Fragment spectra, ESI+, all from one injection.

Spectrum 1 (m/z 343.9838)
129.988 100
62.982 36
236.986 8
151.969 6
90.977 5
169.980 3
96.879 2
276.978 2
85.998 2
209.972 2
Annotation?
Likely inorganic or metal-containing ion. Observed at 13.3 min.

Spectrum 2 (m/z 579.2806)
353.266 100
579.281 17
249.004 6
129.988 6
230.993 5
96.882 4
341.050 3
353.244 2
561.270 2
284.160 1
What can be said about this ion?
Probably SQMG 16:0, C25H48O11S, as [M+Na]+. Observed at 13.3 min.
Peak formulas, by exact mass: 579.281: C25H48NaO11S+ precursor; 353.266: C19H38NaO4+

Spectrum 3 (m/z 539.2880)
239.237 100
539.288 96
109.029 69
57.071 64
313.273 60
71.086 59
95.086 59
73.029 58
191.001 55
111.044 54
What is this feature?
Tentative composition C25H47O10S+. This ion alone may not settle the call. Observed at 14.1 min.
Peak formulas, by exact mass: 539.288: C25H47O10S+ precursor; 313.273: C19H37O3+; 239.237: C16H31O+; 191.001: C6H7O5S+; 111.044: C6H7O2+; 109.029: C6H5O2+; 95.086: C7H11+; 73.029: C3H5O2+; 71.086: C5H11+; 57.071: C4H9+

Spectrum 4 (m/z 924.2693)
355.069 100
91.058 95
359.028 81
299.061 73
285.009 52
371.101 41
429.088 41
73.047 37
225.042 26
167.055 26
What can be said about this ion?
Likely siloxane background ion. Observed at 12.3 min.

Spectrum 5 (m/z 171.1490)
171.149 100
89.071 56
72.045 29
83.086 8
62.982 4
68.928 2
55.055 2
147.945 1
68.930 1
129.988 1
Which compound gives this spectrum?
Ion C9H19N2O+, likely [M+H]+ of C9H18N2O; structure open. Observed at 13.4 min.
Peak formulas, by exact mass: 171.149: C9H19N2O+ precursor; 89.071: C3H9N2O+ (loss of C6H10); 83.086: C6H11+ (loss of C3H8N2O); 72.045: C3H6NO+ (loss of C6H13N)
Structure candidates for C9H18N2O [M+H]+, most likely first: 3-Cyclohexyl-1,1-dimethylurea, CN(C)C(=O)NC1CCCCC1 (0.28); none of these (0.72)

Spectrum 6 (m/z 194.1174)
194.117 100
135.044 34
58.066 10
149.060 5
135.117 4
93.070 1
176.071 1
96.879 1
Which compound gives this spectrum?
Tentatively (4-carboxyphenyl)methyl-trimethylazanium, C[N+](C)(C)Cc1ccc(C(=O)O)cc1 or a related isomer (C11H16NO2, [M]+). Observed at 13.4 min.
Peak formulas, by exact mass: 194.117: C11H16NO2+ precursor; 149.060: C9H9O2+ (loss of C2H7N); 135.117: C10H15+ (loss of CHNO2); 135.044: C8H7O2+ (loss of C3H9N); 58.066: C3H8N+
Structure candidates for C11H16NO2 [M]+, most likely first: (4-carboxyphenyl)methyl-trimethylazanium, C[N+](C)(C)Cc1ccc(C(=O)O)cc1 (0.34); (3-carboxyphenyl)methyl-trimethylazanium, C[N+](C)(C)Cc1cccc(C(=O)O)c1 (0.06); none of these (0.60)

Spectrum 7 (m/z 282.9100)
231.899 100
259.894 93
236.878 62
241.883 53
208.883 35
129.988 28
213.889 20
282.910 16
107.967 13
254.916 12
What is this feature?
Likely inorganic or metal-containing ion. Observed at 11.7 min.

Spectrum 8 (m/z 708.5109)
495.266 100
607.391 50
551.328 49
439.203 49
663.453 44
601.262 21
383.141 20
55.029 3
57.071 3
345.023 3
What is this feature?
Ranked ion formulas (unconfirmed): C44H71NO4P+ 0.17. Observed at 12.7 min.

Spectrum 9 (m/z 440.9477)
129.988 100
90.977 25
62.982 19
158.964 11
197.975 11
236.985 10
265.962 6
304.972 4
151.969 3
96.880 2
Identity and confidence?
Likely inorganic or metal-containing ion. Observed at 12.5 min.

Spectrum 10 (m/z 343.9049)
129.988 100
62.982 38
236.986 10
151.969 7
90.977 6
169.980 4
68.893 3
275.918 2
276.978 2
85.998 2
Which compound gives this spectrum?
Likely inorganic or metal-containing ion. Observed at 12.2 min.

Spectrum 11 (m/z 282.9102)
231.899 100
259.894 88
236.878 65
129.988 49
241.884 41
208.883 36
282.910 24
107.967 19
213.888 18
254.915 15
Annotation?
Likely inorganic or metal-containing ion. Observed at 12.2 min.

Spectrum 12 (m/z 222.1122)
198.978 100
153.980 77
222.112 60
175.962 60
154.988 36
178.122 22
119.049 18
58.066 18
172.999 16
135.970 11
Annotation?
Tentative composition C12H16NO3+. Some main peaks are unassigned, so the spectrum may be mixed. Observed at 14.1 min.

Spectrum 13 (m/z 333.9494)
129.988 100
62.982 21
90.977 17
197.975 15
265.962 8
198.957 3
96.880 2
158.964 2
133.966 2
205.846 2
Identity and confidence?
Likely inorganic or metal-containing ion. Observed at 13.0 min.

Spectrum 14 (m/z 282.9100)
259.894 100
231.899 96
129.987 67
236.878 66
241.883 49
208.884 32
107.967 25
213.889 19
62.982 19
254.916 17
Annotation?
Likely inorganic or metal-containing ion. Observed at 12.5 min.

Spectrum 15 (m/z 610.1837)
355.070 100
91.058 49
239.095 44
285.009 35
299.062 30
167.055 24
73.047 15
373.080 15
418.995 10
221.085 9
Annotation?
Likely siloxane background ion. Observed at 12.3 min.

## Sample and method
Instrument: QExactive+
Sample metadata: run type: blank
Title: DOM LCMS Interlab Ring Trial - Lab 9
MassIVE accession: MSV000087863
